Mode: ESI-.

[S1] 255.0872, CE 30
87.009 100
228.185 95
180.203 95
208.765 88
Ion formula C12H15O6-; adduct and structure open. The spectrum may be mixed. RT = 612 s

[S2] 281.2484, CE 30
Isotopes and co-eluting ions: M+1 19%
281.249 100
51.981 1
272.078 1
Ion formula probably C18H33O2-. This scan alone may not settle the call. RT = 612 s

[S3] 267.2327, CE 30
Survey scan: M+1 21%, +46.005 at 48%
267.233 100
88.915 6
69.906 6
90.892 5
Ion formula C17H31O2-; adduct and structure open. This scan alone may not settle the call. RT = 612 s

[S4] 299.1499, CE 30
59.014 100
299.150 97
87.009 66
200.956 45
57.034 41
Ion formula probably C15H23O6-. Confidence 0.57. The spectrum may be mixed. RT = 612 s.
Peak assignments: 57.034 C3H5O-; 59.014 C2H3O2-; 87.009 C3H3O3-; 299.150 precursor

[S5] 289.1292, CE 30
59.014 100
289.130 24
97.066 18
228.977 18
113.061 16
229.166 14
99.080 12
Ion formula probably C13H21O7-. Confidence 0.80. The spectrum may be mixed. RT = 612 s.
Peak assignments: 59.014 C2H3O2-; 97.066 C6H9O- (loss of C7H12O6); 113.061 C6H9O2- (loss of C7H12O5); 289.130 precursor

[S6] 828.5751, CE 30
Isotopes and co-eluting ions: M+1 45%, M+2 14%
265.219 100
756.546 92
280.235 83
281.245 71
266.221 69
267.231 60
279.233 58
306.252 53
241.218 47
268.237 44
Ion formula probably C45H83NO10P-. RT = 613 s

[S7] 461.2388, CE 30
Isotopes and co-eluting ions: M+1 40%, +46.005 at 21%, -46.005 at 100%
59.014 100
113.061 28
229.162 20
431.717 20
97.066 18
Ion formula C22H37O10-; adduct and structure open. This scan alone may not settle the call. Confidence 0.94. RT = 613 s.
Peak assignments: 59.014 C2H3O2-; 97.066 C6H9O-; 113.061 C6H9O2-

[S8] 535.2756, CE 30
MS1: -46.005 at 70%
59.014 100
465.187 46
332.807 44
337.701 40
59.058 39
Ion formula probably C25H43O12-. Another ion of the same compound would help confirm this. Some main peaks are unassigned, so the spectrum may be mixed. RT = 613 s

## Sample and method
Source: Caenorhabditis elegans
Mass spectrometer: Thermo Orbitrap ID-X Tribrid
Preparation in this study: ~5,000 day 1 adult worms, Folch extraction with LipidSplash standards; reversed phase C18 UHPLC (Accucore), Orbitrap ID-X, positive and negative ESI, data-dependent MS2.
Genotype: wild type
Medium: NGM plates with OP50, 51 mM NaCl
Material: whole worms (day 1 adults)
Time: day 1 adult
Method: negative mode lipidomics, C18
Project: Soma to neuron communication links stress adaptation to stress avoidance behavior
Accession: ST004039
